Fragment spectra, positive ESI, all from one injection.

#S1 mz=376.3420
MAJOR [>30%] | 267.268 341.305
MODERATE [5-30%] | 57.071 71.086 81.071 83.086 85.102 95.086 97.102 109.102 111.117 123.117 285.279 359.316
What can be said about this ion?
Ion formula C21H46NO4+; adduct and structure open. It comes off at 724 s.

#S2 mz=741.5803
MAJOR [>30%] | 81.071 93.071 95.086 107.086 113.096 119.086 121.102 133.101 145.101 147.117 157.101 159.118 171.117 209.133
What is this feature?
Fragments with one fitting formula: 159.118 C12H15+, 147.117 C11H15+, 121.102 C9H13+, 119.086 C9H11+, 113.096 C7H13O+, 107.086 C8H11+, 95.086 C7H11+, 93.071 C7H9+, 81.071 C6H9+. It comes off at 737 s.

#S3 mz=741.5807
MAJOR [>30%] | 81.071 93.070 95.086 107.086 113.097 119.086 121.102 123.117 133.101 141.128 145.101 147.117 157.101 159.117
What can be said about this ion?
Fragments with one fitting formula: 159.117 C12H15+, 145.101 C11H13+, 141.128 C9H17O+, 133.101 C10H13+, 123.117 C9H15+, 121.102 C9H13+, 119.086 C9H11+, 113.097 C7H13O+, 107.086 C8H11+, 95.086 C7H11+, 93.070 C7H9+, 81.071 C6H9+. It comes off at 712 s.

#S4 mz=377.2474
MAJOR [>30%] | 83.086 [C6H11+] 187.076 [C12H11O2+] 225.091 [C15H13O2+] 251.107 342.309 377.248 [C26H33O2+ (precursor)]
MODERATE [5-30%] | 57.071 [C4H9+] 81.071 [C6H9+] 95.086 [C7H11+] 109.102 [C8H13+] 227.107 239.107 265.122 268.272
What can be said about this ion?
Best ion formula, uncertain: C26H33O2+. It comes off at 718 s.
Possible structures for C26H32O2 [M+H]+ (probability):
- CC(C)=CCCC(C)=CCCC(C)=CCC1=C(C)C(=O)c2ccccc2C1=O (0.38)
- CC(C)=CCCC(C)=CCCC1(C)C=Cc2c(C)c(O)c3ccccc3c2O1 (0.08)
- none of these (0.54)

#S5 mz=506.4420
MAJOR [>30%] | 89.060 133.086 489.415
MODERATE [5-30%] | 57.071 [C4H9+] 69.071 [C5H9+] 71.086 [C5H11+] 83.086 [C6H11+] 95.086 [C7H11+] 97.102 [C7H13+] 111.118 [C8H15+] 177.113 239.149 249.303 506.443 [C28H60NO6+ (precursor)]
Annotation?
Likely formula C28H56O6 ([M+NH4]+, ion C28H60NO6+). Likely class: Organooxygen compounds. It comes off at 743 s.
Possible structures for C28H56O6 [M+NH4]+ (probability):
- CCCCCCCCC=CCCCCCCCCOCCOCCOCCOCCOCCO (0.49)
- none of these (0.51)

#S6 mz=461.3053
MAJOR [>30%] | 187.076 [C12H11O2+] 443.291 461.305 [C31H41O3+ (precursor)]
MODERATE [5-30%] | 69.071 [C5H9+] 81.071 [C6H9+] 95.086 [C7H11+] 109.101 [C8H13+] 121.101 [C9H13+] 123.117 [C9H15+] 135.118 [C10H15+] 137.132 [C10H17+] 149.133 [C11H17+] 257.227 [C19H29+] 265.122
Annotation?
Best ion formula, uncertain: C31H41O3+. It comes off at 719 s.
Possible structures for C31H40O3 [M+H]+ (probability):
- CC(C)=CCCC(C)=CCCC1(C)OC1CCC(C)=CCC1=C(C)C(=O)c2ccccc2C1=O (0.06)
- omega-hydroxymenaquinone-4, CC(=CCCC(C)=CCCC(C)=CCCC(C)=CCC1=C(C)C(=O)c2ccccc2C1=O)CO (0.04)
- CC(C)=CCCC(C)=CCCC(C)=CCCC(C)(O)C=CC1=C(C)C(=O)c2ccccc2C1=O (0.03)
- none of these (0.87)

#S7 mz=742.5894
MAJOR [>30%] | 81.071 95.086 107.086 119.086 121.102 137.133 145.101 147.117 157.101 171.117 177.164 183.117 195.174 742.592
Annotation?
Fragments with one fitting formula: 171.117 C13H15+, 137.133 C10H17+, 121.102 C9H13+, 119.086 C9H11+, 107.086 C8H11+, 95.086 C7H11+, 81.071 C6H9+. It comes off at 744 s.

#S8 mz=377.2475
MAJOR [>30%] | 83.086 [C6H11+] 187.076 [C12H11O2+] 225.091 [C15H13O2+] 251.107 377.248 [C26H33O2+ (precursor)]
MODERATE [5-30%] | 57.071 [C4H9+] 69.071 [C5H9+] 81.071 [C6H9+] 95.086 [C7H11+] 109.102 [C8H13+] 191.179 [C14H23+] 227.107 [C15H15O2+] 239.107 265.122
Identity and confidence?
Best ion formula, uncertain: C26H33O2+. It comes off at 732 s.
Possible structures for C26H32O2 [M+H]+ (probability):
- CC(C)=CCCC(C)=CCCC(C)=CCC1=C(C)C(=O)c2ccccc2C1=O (0.38)
- CC(C)=CCCC(C)=CCCC1(C)C=Cc2c(C)c(O)c3ccccc3c2O1 (0.08)
- none of these (0.54)

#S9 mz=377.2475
MAJOR [>30%] | 83.086 [C6H11+] 187.076 [C12H11O2+] 225.091 251.107 377.248 [C26H33O2+ (precursor)]
MODERATE [5-30%] | 57.071 [C4H9+] 69.071 [C5H9+] 81.071 [C6H9+] 95.086 [C7H11+] 191.180 [C14H23+] 227.107 239.107 265.122 342.308
Identity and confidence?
Best ion formula, uncertain: C26H33O2+. It comes off at 726 s.
Possible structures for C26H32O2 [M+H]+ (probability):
- CC(C)=CCCC(C)=CCCC(C)=CCC1=C(C)C(=O)c2ccccc2C1=O (0.38)
- CC(C)=CCCC(C)=CCCC1(C)C=Cc2c(C)c(O)c3ccccc3c2O1 (0.08)
- none of these (0.54)

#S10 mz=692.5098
MAJOR [>30%] | 59.050 [C3H7O+]
MODERATE [5-30%] | 81.071 [C6H9+] 83.050 [C5H7O+] 95.086 [C7H11+]
MINOR [<5%] | 69.071 [C5H9+] 107.086 121.102 [C9H13+] 143.107 147.117 [C11H15+] 196.973 343.213 443.057 443.497 638.393
Which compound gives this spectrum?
Best ion formula, uncertain: C40H70NO8+. It comes off at 718 s.

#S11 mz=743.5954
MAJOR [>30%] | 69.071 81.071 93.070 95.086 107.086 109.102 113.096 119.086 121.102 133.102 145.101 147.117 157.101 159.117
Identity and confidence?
Fragments with one fitting formula: 147.117 C11H15+, 145.101 C11H13+, 133.102 C10H13+, 121.102 C9H13+, 119.086 C9H11+, 113.096 C7H13O+, 109.102 C8H13+, 107.086 C8H11+, 95.086 C7H11+, 93.070 C7H9+, 81.071 C6H9+. It comes off at 730 s.

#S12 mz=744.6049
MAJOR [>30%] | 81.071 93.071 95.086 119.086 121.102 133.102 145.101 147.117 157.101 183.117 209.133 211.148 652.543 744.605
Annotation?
Fragments with one fitting formula: 157.101 C12H13+, 147.117 C11H15+, 133.102 C10H13+, 121.102 C9H13+, 119.086 C9H11+, 95.086 C7H11+, 93.071 C7H9+, 81.071 C6H9+. It comes off at 735 s.

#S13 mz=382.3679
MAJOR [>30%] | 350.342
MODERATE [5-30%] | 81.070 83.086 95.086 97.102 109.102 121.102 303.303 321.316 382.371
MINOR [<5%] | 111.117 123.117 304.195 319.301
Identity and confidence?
Ion formula C24H48NO2+; adduct and structure open. It comes off at 740 s.

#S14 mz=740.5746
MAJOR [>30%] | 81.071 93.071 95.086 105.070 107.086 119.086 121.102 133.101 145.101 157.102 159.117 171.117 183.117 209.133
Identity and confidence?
Fragments with one fitting formula: 157.102 C12H13+, 145.101 C11H13+, 133.101 C10H13+, 121.102 C9H13+, 119.086 C9H11+, 107.086 C8H11+, 105.070 C8H9+, 95.086 C7H11+, 93.071 C7H9+, 81.071 C6H9+. It comes off at 735 s.

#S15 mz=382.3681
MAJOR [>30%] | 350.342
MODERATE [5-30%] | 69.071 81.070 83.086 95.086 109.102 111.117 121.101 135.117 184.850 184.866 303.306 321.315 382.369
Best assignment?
Ion formula C24H48NO2+; adduct and structure open. It comes off at 747 s.

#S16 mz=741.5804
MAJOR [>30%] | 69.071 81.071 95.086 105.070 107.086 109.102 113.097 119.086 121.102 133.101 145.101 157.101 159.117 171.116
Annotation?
Fragments with one fitting formula: 157.101 C12H13+, 145.101 C11H13+, 121.102 C9H13+, 119.086 C9H11+, 113.097 C7H13O+, 109.102 C8H13+, 107.086 C8H11+, 105.070 C8H9+, 95.086 C7H11+, 81.071 C6H9+. It comes off at 744 s.

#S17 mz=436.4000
MAJOR [>30%] | 89.060 133.086 195.123 [C8H19O5+] 419.373
MODERATE [5-30%] | 57.071 [C4H9+] 71.086 [C5H11+] 85.102 [C6H13+] 151.097 [C6H15O4+] 177.113
MINOR [<5%] | 73.066 97.102 99.118 107.071 [C4H11O3+] 131.855
Annotation?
Ion formula C24H54NO5+; adduct and structure open. Likely class: Organooxygen compounds. It comes off at 725 s.

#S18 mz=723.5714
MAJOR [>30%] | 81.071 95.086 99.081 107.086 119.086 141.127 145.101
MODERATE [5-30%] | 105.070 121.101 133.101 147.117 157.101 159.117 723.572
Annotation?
Fragments with one fitting formula: 159.117 C12H15+, 133.101 C10H13+, 121.101 C9H13+, 119.086 C9H11+, 107.086 C8H11+, 105.070 C8H9+, 99.081 C6H11O+, 95.086 C7H11+, 81.071 C6H9+. It comes off at 709 s.

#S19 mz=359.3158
MAJOR [>30%] | 57.071 [C4H9+] 95.086 [C7H11+] 267.268 341.306 [C21H41O3+ (loss of H2O)]
MODERATE [5-30%] | 71.086 [C5H11+] 81.070 [C6H9+] 83.086 [C6H11+] 85.102 [C6H13+] 97.102 [C7H13+] 109.102 [C8H13+] 111.117 [C8H15+] 137.133 [C10H17+] 196.999 249.256
What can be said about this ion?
Probably MG 18:0, C21H42O4, as [M+H]+. It comes off at 737 s.

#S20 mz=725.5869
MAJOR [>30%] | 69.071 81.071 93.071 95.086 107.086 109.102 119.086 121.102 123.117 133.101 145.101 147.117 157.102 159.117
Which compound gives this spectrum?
Fragments with one fitting formula: 157.102 C12H13+, 145.101 C11H13+, 133.101 C10H13+, 123.117 C9H15+, 121.102 C9H13+, 119.086 C9H11+, 109.102 C8H13+, 107.086 C8H11+, 95.086 C7H11+, 93.071 C7H9+, 81.071 C6H9+. It comes off at 722 s.

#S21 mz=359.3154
MAJOR [>30%] | 57.071 [C4H9+] 71.086 [C5H11+] 95.086 [C7H11+] 267.268 341.305
MODERATE [5-30%] | 81.071 [C6H9+] 83.086 [C6H11+] 85.102 [C6H13+] 97.102 [C7H13+] 109.102 [C8H13+] 111.117 [C8H15+] 123.117 [C9H15+] 137.133 [C10H17+] 285.279
Identity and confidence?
Ion formula C21H43O4+; adduct and structure open. Likely class: Glycerolipids. It comes off at 716 s.

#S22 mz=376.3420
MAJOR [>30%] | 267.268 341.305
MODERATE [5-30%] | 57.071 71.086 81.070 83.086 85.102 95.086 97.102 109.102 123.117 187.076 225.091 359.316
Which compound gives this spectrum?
Ion formula C21H46NO4+; adduct and structure open. It comes off at 710 s.

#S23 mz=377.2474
MAJOR [>30%] | 81.071 [C6H9+] 83.086 [C6H11+] 187.076 [C12H11O2+] 225.091 [C15H13O2+] 251.107 377.248 [C26H33O2+ (precursor)]
MODERATE [5-30%] | 69.071 [C5H9+] 95.086 [C7H11+] 109.102 [C8H13+] 191.180 [C14H23+] 227.107 [C15H15O2+] 239.107 265.122 269.154
Best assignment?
Best ion formula, uncertain: C26H33O2+. It comes off at 711 s.
Possible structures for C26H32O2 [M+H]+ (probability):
- CC(C)=CCCC(C)=CCCC(C)=CCC1=C(C)C(=O)c2ccccc2C1=O (0.38)
- CC(C)=CCCC(C)=CCCC1(C)C=Cc2c(C)c(O)c3ccccc3c2O1 (0.08)
- none of these (0.54)

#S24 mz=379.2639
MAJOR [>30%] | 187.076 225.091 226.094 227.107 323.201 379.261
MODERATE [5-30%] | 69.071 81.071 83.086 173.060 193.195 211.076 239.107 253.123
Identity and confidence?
Fragments with one fitting formula: 83.086 C6H11+, 81.071 C6H9+, 69.071 C5H9+. It comes off at 719 s.

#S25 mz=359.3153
MAJOR [>30%] | 57.071 [C4H9+] 71.086 [C5H11+] 95.086 [C7H11+] 267.268 341.305
MODERATE [5-30%] | 67.055 [C5H7+] 81.071 [C6H9+] 83.086 [C6H11+] 85.102 [C6H13+] 97.102 [C7H13+] 109.102 [C8H13+] 111.117 [C8H15+] 123.117 [C9H15+] 285.279
Best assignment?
Ion formula C21H43O4+; adduct and structure open. It comes off at 722 s.

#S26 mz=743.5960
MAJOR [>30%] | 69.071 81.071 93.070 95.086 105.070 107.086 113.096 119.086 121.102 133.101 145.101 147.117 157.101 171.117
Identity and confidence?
Fragments with one fitting formula: 147.117 C11H15+, 145.101 C11H13+, 133.101 C10H13+, 121.102 C9H13+, 119.086 C9H11+, 113.096 C7H13O+, 107.086 C8H11+, 105.070 C8H9+, 95.086 C7H11+, 93.070 C7H9+, 81.071 C6H9+. It comes off at 722 s.

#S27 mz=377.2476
MAJOR [>30%] | 81.071 [C6H9+] 83.086 [C6H11+] 187.076 [C12H11O2+] 225.091 [C15H13O2+] 251.107 [C17H15O2+] 377.248 [C26H33O2+ (precursor)]
MODERATE [5-30%] | 57.071 [C4H9+] 69.071 [C5H9+] 95.086 [C7H11+] 109.102 [C8H13+] 191.180 [C14H23+] 239.108 [C16H15O2+] 265.122 359.237
Best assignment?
Best ion formula, uncertain: C26H33O2+. It comes off at 740 s.
Possible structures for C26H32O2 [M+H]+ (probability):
- CC(C)=CCCC(C)=CCCC(C)=CCC1=C(C)C(=O)c2ccccc2C1=O (0.38)
- CC(C)=CCCC(C)=CCCC1(C)C=Cc2c(C)c(O)c3ccccc3c2O1 (0.08)
- none of these (0.54)

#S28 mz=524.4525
MAJOR [>30%] | 89.060 133.086 507.426
MODERATE [5-30%] | 57.071 [C4H9+] 71.086 [C5H11+] 85.102 [C6H13+] 97.102 [C7H13+] 111.117 [C8H15+] 177.112 249.217 283.175 313.310 443.525 524.456 [C28H62NO7+ (precursor)]
Annotation?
Likely formula C28H58O7 ([M+NH4]+, ion C28H62NO7+). Likely class: Organooxygen compounds. It comes off at 712 s.
Possible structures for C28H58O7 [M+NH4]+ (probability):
- CCCCCCCCCCCCCCCCOCCOCCOCCOCCOCCOCCO (0.49)
- none of these (0.51)

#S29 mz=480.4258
MAJOR [>30%] | 89.060 133.086 463.399
MODERATE [5-30%] | 57.071 [C4H9+] 71.086 [C5H11+] 83.086 [C6H11+] 85.102 [C6H13+] 151.097 [C6H15O4+] 177.112 185.110 185.126 201.055 202.058 239.150 [C10H23O6+]
What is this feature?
Likely formula C26H54O6 ([M+NH4]+, ion C26H58NO6+). Likely class: Organooxygen compounds. It comes off at 726 s.
Possible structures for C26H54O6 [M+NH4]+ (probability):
- 2-[2-[2-[2-(2-hexadecoxyethoxy)ethoxy]ethoxy]ethoxy]ethanol, CCCCCCCCCCCCCCCCOCCOCCOCCOCCOCCO (0.48)
- none of these (0.52)

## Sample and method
Organism: Halapricum desulfurican
Mass spectrometer: Q Exactive
Strain: HSR12-1
Material: archaeal cells, intact polar lipids
Study: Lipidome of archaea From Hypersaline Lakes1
Tags: hypersaline lakes, lipids, archaea, sulfur-respiring haloarchaea
Repository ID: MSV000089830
